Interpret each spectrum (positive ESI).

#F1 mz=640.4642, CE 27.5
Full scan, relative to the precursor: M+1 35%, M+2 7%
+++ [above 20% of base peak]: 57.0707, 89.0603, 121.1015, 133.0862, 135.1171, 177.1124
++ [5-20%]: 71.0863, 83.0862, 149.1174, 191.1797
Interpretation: Tentative composition C32H66NO11+. This spectrum alone may not be enough to confirm it. It comes off at 6.3 min.
Peak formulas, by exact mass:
- 57.0707 C4H9+
- 71.0863 C5H11+
- 83.0862 C6H11+
- 89.0603 C4H9O2+
- 133.0862 C6H13O3+
- 177.1124 C8H17O4+
- 191.1797 C14H23+

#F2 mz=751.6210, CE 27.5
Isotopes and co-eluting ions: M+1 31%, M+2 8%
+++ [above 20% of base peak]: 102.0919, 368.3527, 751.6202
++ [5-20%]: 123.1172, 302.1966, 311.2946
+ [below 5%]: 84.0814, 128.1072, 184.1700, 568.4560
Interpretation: Small ions: 102.0919 C5H12NO+. It comes off at 6.3 min.

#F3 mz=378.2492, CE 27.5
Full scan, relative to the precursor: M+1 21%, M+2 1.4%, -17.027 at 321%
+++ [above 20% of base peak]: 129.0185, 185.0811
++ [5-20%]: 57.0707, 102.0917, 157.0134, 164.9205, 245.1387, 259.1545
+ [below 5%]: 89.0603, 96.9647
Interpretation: [M+NH4]+ of C18H32O7, probably Tributyl citrate, CCCCOC(=O)CC(O)(CC(=O)OCCCC)C(=O)OCCCC. It comes off at 6.3 min.
Peak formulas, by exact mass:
- 57.0707 C4H9+ (piece *CCCC)
- 89.0603 C4H9O2+
- 129.0185 C5H5O4+
- 157.0134 C6H5O5+
- 185.0811 C9H13O4+
- 245.1387 C12H21O5+ (piece *C(O)(CC(=O)OCCCC)C(=O)OCCCC)
- 259.1545 C13H23O5+
Structure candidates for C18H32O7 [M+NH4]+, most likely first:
- Tributyl citrate, CCCCOC(=O)CC(O)(CC(=O)OCCCC)C(=O)OCCCC 0.72
- tris(2-methylpropyl) 2-hydroxypropane-1,2,3-tricarboxylate, CC(C)COC(=O)CC(O)(CC(=O)OCC(C)C)C(=O)OCC(C)C 0.05
- dibutyl 2-(1-butylperoxyethenyl)-2-hydroxybutanedioate, C=C(OOCCCC)C(O)(CC(=O)OCCCC)C(=O)OCCCC 0.03
- other 0.20

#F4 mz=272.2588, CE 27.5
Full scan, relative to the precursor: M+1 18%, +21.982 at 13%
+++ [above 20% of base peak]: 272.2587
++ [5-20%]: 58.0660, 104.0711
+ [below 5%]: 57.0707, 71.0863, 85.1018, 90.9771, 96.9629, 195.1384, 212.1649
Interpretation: Tentatively 2-(Dodecyldimethylammonio)acetate, CCCCCCCCCCCC[N+](C)(C)CC(=O)[O-] or a related isomer (C16H33NO2, [M+H]+). Class: Carboxylic acids and derivatives. It comes off at 6.3 min.
Peak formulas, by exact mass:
- 57.0707 C4H9+
- 58.0660 C3H8N+
- 71.0863 C5H11+
- 85.1018 C6H13+
- 104.0711 C4H10NO2+
- 272.2587 C16H34NO2+ precursor
Structure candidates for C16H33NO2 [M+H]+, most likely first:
- 2-(Dodecyldimethylammonio)acetate, CCCCCCCCCCCC[N+](C)(C)CC(=O)[O-] 0.69
- other 0.31

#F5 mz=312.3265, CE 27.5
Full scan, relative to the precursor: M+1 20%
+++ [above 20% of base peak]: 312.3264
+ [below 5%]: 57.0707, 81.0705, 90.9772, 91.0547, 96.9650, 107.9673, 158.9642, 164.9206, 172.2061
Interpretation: Small ions: 91.0547 C7H7+, 81.0705 C6H9+, 57.0707 C4H9+. It comes off at 6.3 min.

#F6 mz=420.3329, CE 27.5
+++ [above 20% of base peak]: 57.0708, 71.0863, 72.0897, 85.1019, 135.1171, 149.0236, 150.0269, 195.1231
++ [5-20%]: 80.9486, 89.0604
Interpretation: Tentatively Triethylene glycol bis(2-ethylhexanoate), CCCCC(CC)C(=O)OCCOCCOCCOC(=O)C(CC)CCCC (C22H42O6, [M+NH4]+). This spectrum alone may not be enough to confirm it. The spectrum may be mixed. It comes off at 6.3 min.
Peak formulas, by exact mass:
- 57.0708 C4H9+
- 71.0863 C5H11+
- 85.1019 C6H13+
- 195.1231 C8H19O5+
Structure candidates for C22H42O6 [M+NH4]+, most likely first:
- Triethylene glycol bis(2-ethylhexanoate), CCCCC(CC)C(=O)OCCOCCOCCOC(=O)C(CC)CCCC 0.59
- other 0.41

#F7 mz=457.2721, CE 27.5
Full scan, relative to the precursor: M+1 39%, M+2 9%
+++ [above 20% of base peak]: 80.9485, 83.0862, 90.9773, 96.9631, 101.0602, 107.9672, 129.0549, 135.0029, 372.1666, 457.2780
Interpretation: Small ions: 129.0549 C6H9O3+, 101.0602 C5H9O2+, 83.0862 C6H11+. It comes off at 6.3 min.

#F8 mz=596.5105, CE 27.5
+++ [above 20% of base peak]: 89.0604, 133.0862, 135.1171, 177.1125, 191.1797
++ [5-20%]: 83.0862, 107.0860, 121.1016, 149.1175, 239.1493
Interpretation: Tentatively CCCCCCCCCCCCCCCCCCOCCOCCOCCOCCOCCOCCOCCO or a related isomer (C32H66O8, [M+NH4]+). The spectrum may be mixed. It comes off at 6.3 min.
Peak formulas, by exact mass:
- 83.0862 C6H11+
- 107.0860 C8H11+
- 191.1797 C14H23+
- 239.1493 C10H23O6+
Structure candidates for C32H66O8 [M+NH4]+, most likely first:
- CCCCCCCCCCCCCCCCCCOCCOCCOCCOCCOCCOCCOCCO 0.51
- other 0.49

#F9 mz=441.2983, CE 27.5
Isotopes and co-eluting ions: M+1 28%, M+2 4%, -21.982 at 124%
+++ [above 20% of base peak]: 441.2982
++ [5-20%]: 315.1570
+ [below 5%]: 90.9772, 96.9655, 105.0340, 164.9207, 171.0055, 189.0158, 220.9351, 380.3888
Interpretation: [M+Na]+ of C26H42O4; probably Diisononyl phthalate, CC(C)CCCCCCOC(=O)c1ccccc1C(=O)OCCCCCCC(C)C or a near isomer. It comes off at 6.3 min.
Peak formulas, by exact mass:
- 105.0340 C7H5O+
- 189.0158 C8H6NaO4+
- 315.1570 C17H24NaO4+
- 441.2982 C26H42NaO4+ precursor
Structure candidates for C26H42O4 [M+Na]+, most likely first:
- Diisononyl phthalate, CC(C)CCCCCCOC(=O)c1ccccc1C(=O)OCCCCCCC(C)C 0.79
- Bis(3,5,5-trimethylhexyl) phthalate, CC(CCOC(=O)c1ccccc1C(=O)OCCC(C)CC(C)(C)C)CC(C)(C)C 0.05
- Dinonyl phthalate, CCCCCCCCCOC(=O)c1ccccc1C(=O)OCCCCCCCCC 0.04
- other 0.12

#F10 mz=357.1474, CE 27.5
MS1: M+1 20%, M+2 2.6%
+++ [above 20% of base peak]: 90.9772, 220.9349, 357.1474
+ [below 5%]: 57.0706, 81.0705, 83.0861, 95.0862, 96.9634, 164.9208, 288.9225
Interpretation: Small ions: 95.0862 C7H11+, 83.0861 C6H11+, 81.0705 C6H9+, 57.0706 C4H9+. It comes off at 6.4 min.

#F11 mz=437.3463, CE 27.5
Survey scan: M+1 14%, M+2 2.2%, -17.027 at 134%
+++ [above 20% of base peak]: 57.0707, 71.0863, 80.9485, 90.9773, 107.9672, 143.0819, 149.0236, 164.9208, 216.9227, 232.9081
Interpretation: Composition C26H46NO4+; not identified further. What was isolated is the M+1 isotope of that ion. It comes off at 6.4 min.

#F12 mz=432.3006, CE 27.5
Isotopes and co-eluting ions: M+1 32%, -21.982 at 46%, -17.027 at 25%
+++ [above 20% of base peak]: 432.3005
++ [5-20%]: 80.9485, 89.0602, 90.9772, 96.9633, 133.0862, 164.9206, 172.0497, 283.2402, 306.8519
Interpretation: Small ions: 133.0862 C6H13O3+, 89.0602 C4H9O2+. It comes off at 6.4 min.

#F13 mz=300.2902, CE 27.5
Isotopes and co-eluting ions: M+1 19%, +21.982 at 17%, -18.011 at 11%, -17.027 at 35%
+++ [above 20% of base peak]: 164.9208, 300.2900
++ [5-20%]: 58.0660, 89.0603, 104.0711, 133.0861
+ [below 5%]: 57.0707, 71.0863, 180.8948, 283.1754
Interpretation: Composition C18H38NO2+; not identified further. It comes off at 6.4 min.
Peak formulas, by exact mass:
- 57.0707 C4H9+
- 58.0660 C3H8N+
- 71.0863 C5H11+
- 104.0711 C4H10NO2+
- 300.2900 C18H38NO2+ precursor

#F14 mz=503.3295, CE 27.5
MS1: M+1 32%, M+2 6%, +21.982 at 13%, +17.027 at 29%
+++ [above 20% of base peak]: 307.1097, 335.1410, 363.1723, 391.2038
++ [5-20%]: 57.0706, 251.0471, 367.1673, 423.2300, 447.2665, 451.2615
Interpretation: Tentatively bis(2,4-ditert-butylphenyl) ethyl phosphate, CCOP(=O)(Oc1ccc(C(C)(C)C)cc1C(C)(C)C)Oc1ccc(C(C)(C)C)cc1C(C)(C)C (C30H47O4P, [M+H]+). It comes off at 6.4 min.
Peak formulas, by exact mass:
- 57.0706 C4H9+
- 251.0471 C12H12O4P+
- 307.1097 C16H20O4P+
- 335.1410 C18H24O4P+
- 363.1723 C20H28O4P+
- 391.2038 C22H32O4P+
- 447.2665 C26H40O4P+ loss of C4H8
Structure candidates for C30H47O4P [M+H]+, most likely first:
- bis(2,4-ditert-butylphenyl) ethyl phosphate, CCOP(=O)(Oc1ccc(C(C)(C)C)cc1C(C)(C)C)Oc1ccc(C(C)(C)C)cc1C(C)(C)C 0.66
- other 0.34

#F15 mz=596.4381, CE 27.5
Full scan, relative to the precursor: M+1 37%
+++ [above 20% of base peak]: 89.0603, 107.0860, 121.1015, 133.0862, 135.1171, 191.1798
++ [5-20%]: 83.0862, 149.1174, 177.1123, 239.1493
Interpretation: Tentative composition C30H62NO10+. It comes off at 6.4 min.
Peak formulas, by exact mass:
- 83.0862 C6H11+
- 89.0603 C4H9O2+
- 107.0860 C8H11+
- 133.0862 C6H13O3+
- 177.1123 C8H17O4+
- 191.1798 C14H23+
- 239.1493 C10H23O6+

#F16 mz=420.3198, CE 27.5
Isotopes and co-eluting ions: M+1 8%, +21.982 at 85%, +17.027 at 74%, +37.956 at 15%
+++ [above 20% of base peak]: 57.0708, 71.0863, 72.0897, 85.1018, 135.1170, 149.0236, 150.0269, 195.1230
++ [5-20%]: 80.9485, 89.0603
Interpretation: Tentatively Diisononyl phthalate, CC(C)CCCCCCOC(=O)c1ccccc1C(=O)OCCCCCCC(C)C or a related isomer (C26H42O4, [M+H]+). What was isolated is the M+1 isotope of that ion. It comes off at 6.4 min.

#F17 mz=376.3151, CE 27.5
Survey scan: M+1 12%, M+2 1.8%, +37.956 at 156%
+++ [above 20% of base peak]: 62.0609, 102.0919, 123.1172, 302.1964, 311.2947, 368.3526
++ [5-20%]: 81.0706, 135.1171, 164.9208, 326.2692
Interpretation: Reads as multiply charged ion. This ion alone may not settle the call. It comes off at 6.4 min.

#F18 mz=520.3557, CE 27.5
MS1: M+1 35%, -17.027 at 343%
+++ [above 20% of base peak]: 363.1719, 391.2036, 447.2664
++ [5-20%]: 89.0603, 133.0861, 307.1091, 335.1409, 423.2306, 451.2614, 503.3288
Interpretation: Tentatively bis(2,4-ditert-butylphenyl) ethyl phosphate, CCOP(=O)(Oc1ccc(C(C)(C)C)cc1C(C)(C)C)Oc1ccc(C(C)(C)C)cc1C(C)(C)C (C30H47O4P, [M+NH4]+). It comes off at 6.4 min.
Peak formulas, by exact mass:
- 391.2036 C22H32O4P+
- 447.2664 C26H40O4P+ loss of C4H11N
Structure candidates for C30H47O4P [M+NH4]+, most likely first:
- bis(2,4-ditert-butylphenyl) ethyl phosphate, CCOP(=O)(Oc1ccc(C(C)(C)C)cc1C(C)(C)C)Oc1ccc(C(C)(C)C)cc1C(C)(C)C 0.60
- other 0.40

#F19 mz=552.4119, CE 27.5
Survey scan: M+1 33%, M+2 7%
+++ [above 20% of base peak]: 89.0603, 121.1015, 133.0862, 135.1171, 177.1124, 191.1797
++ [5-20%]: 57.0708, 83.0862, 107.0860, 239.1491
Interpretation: Tentative composition C28H58NO9+. It comes off at 6.5 min.
Peak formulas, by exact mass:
- 57.0708 C4H9+
- 83.0862 C6H11+
- 89.0603 C4H9O2+
- 107.0860 C8H11+
- 133.0862 C6H13O3+
- 177.1124 C8H17O4+
- 191.1797 C14H23+
- 239.1491 C10H23O6+

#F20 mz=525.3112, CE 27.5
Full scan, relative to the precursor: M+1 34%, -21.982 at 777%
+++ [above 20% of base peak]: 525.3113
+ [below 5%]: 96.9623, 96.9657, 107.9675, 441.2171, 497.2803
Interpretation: Tentatively bis(2,4-ditert-butylphenyl) ethyl phosphate, CCOP(=O)(Oc1ccc(C(C)(C)C)cc1C(C)(C)C)Oc1ccc(C(C)(C)C)cc1C(C)(C)C (C30H47O4P, [M+Na]+). Class: Organic phosphoric acids and derivatives. This ion alone may not settle the call. It comes off at 6.5 min.
Peak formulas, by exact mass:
- 441.2171 C24H35NaO4P+ loss of C6H12
- 497.2803 C28H43NaO4P+ loss of C2H4
- 525.3113 C30H47NaO4P+ precursor

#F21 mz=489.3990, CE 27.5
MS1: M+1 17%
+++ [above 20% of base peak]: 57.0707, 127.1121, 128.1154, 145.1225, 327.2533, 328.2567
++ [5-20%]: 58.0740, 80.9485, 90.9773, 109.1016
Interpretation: Composition C27H54NO6+; not identified further. Class: Glycerolipids. What was isolated is the M+1 isotope of that ion. It comes off at 6.5 min.

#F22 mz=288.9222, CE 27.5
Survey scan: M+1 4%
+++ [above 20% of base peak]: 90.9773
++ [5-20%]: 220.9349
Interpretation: Reads as inorganic or metal-containing ion. It comes off at 6.5 min.

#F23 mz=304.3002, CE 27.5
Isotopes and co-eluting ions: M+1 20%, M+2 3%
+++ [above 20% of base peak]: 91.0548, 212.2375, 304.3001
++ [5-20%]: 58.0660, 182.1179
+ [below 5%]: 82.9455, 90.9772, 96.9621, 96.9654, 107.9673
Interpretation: Tentatively Benzododecinium, CCCCCCCCCCCC[N+](C)(C)Cc1ccccc1 or a related isomer (C21H38N, [M]+). This spectrum alone may not be enough to confirm it. It comes off at 6.5 min.
Peak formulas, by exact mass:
- 58.0660 C3H8N+
- 91.0548 C7H7+
- 212.2375 C14H30N+ loss of C7H8
- 304.3001 C21H38N+ precursor
Structure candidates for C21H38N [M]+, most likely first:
- Benzododecinium, CCCCCCCCCCCC[N+](C)(C)Cc1ccccc1 0.60
- other 0.40

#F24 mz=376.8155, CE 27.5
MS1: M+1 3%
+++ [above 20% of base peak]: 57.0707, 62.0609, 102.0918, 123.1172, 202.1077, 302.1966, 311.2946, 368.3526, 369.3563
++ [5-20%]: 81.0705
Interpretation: Small ions: 102.0918 C5H12NO+, 81.0705 C6H9+, 62.0609 C2H8NO+. It comes off at 6.5 min.

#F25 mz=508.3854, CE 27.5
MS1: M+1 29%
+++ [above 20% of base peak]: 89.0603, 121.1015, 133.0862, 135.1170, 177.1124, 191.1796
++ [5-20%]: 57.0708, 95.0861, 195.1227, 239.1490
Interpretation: C26H54NO8+; most likely C26H50O8 as [M+NH4]+. No structure assigned. It comes off at 6.5 min.
Peak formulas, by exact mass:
- 57.0708 C4H9+
- 89.0603 C4H9O2+
- 95.0861 C7H11+
- 133.0862 C6H13O3+
- 177.1124 C8H17O4+
- 191.1796 C14H23+
- 195.1227 C8H19O5+
- 239.1490 C10H23O6+

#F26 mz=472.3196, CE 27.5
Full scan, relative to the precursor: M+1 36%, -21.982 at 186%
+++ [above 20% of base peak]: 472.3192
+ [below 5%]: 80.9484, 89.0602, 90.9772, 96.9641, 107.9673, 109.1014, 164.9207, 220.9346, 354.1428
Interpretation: Small ions: 109.1014 C8H13+, 89.0602 C4H9O2+. It comes off at 6.5 min.

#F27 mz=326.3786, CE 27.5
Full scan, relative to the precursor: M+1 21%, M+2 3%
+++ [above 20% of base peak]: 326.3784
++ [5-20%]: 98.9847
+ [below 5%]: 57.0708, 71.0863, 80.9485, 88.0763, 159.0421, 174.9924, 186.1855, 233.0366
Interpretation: Tentative composition C22H48N+. It comes off at 6.5 min.

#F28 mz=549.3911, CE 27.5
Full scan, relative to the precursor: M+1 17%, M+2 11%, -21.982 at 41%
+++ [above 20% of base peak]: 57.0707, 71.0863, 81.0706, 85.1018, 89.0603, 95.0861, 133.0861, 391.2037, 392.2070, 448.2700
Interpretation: Small ions: 133.0861 C6H13O3+, 95.0861 C7H11+, 89.0603 C4H9O2+, 85.1018 C6H13+, 81.0706 C6H9+, 71.0863 C5H11+. It comes off at 6.6 min.

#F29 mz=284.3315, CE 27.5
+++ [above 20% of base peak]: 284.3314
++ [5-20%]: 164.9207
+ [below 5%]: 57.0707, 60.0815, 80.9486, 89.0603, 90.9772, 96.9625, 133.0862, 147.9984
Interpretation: Tentative composition C19H42N+. This spectrum alone may not be enough to confirm it. The spectrum may be mixed. It comes off at 6.6 min.

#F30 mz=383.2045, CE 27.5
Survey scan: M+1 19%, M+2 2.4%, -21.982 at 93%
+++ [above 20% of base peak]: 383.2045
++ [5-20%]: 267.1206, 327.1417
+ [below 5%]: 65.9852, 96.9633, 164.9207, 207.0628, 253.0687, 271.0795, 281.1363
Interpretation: [M+Na]+ of C18H32O7, probably Tributyl citrate, CCCCOC(=O)CC(O)(CC(=O)OCCCC)C(=O)OCCCC. Class: Carboxylic acids and derivatives. It comes off at 6.6 min.
Peak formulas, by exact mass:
- 207.0628 C9H12NaO4+
- 253.0687 C10H14NaO6+
- 267.1206 C12H20NaO5+
- 271.0795 C10H16NaO7+
- 281.1363 C13H22NaO5+
- 327.1417 C14H24NaO7+ loss of C4H8
- 383.2045 C18H32NaO7+ precursor
Structure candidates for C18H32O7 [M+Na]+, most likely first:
- Tributyl citrate, CCCCOC(=O)CC(O)(CC(=O)OCCCC)C(=O)OCCCC 0.88
- tris(2-methylpropyl) 2-hydroxypropane-1,2,3-tricarboxylate, CC(C)COC(=O)CC(O)(CC(=O)OCC(C)C)C(=O)OCC(C)C 0.06
- other 0.06

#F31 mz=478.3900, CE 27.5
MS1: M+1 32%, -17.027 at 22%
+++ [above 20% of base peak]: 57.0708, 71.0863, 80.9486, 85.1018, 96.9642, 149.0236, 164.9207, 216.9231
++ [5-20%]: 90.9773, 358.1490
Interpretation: Tentative composition C29H52NO4+. It comes off at 6.6 min.
Peak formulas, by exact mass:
- 57.0708 C4H9+
- 71.0863 C5H11+
- 85.1018 C6H13+
- 149.0236 C8H5O3+
Structure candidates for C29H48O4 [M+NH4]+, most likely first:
- 1-O-decyl 2-O-undecyl benzene-1,2-dicarboxylate, CCCCCCCCCCCOC(=O)c1ccccc1C(=O)OCCCCCCCCCC 0.12
- 2-O-octadecyl 1-O-propyl benzene-1,2-dicarboxylate, CCCCCCCCCCCCCCCCCCOC(=O)c1ccccc1C(=O)OCCC 0.03
- other 0.85

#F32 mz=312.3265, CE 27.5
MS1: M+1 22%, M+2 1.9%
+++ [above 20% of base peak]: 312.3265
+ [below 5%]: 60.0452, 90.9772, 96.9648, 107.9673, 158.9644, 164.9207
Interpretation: Tentative composition C20H42NO+. This spectrum alone may not be enough to confirm it. It comes off at 6.6 min.

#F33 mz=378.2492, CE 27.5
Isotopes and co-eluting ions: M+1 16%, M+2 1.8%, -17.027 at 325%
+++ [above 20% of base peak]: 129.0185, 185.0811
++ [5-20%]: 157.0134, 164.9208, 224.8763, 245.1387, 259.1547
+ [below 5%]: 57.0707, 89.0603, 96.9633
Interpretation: [M+NH4]+ of C18H32O7, probably Tributyl citrate, CCCCOC(=O)CC(O)(CC(=O)OCCCC)C(=O)OCCCC. It comes off at 6.6 min.
Peak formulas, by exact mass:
- 57.0707 C4H9+ (piece *CCCC)
- 89.0603 C4H9O2+
- 129.0185 C5H5O4+
- 157.0134 C6H5O5+
- 185.0811 C9H13O4+
- 245.1387 C12H21O5+ (piece *C(O)(CC(=O)OCCCC)C(=O)OCCCC)
- 259.1547 C13H23O5+
Structure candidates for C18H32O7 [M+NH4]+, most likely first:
- Tributyl citrate, CCCCOC(=O)CC(O)(CC(=O)OCCCC)C(=O)OCCCC 0.72
- tris(2-methylpropyl) 2-hydroxypropane-1,2,3-tricarboxylate, CC(C)COC(=O)CC(O)(CC(=O)OCC(C)C)C(=O)OCC(C)C 0.05
- dibutyl 2-(1-butylperoxyethenyl)-2-hydroxybutanedioate, C=C(OOCCCC)C(O)(CC(=O)OCCCC)C(=O)OCCCC 0.03
- other 0.20

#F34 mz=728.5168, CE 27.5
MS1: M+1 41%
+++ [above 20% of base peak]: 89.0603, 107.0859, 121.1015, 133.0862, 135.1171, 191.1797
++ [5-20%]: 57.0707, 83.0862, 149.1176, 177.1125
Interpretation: Tentative composition C36H74NO13+. This spectrum alone may not be enough to confirm it. It comes off at 6.7 min.
Peak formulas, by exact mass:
- 57.0707 C4H9+
- 83.0862 C6H11+
- 89.0603 C4H9O2+
- 107.0859 C8H11+
- 133.0862 C6H13O3+
- 177.1125 C8H17O4+
- 191.1797 C14H23+
Structure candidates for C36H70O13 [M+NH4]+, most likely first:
- CCCCCCCCCC(=O)OCCOCCOCCOCCOCCOCCOCCOCCOCCOCCOC(=O)CCCCC 0.12
- CCCCC(CC)C(=O)OCCOCCOCCOCCOCCOCCOCCOCCOCCOCCOC(=O)C(CC)CCCC 0.08
- CCCCCCCC(=O)OCCOCCOCCOCCOCCOCCOCCOCCOCCOCCOC(=O)C(CC)CCCC 0.04
- other 0.76

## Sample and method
Species: Homo sapiens
Acquired on: Thermo Q Exactive Orbitrap
Study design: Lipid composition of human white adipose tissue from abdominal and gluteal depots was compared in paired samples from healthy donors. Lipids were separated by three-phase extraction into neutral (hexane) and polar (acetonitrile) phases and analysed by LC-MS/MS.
Sample: extract: hexane phase (neutral lipids); material: adipose tissue; clinical group: healthy; extraction phase: HEX; sample source: Abdominal WAT
Title: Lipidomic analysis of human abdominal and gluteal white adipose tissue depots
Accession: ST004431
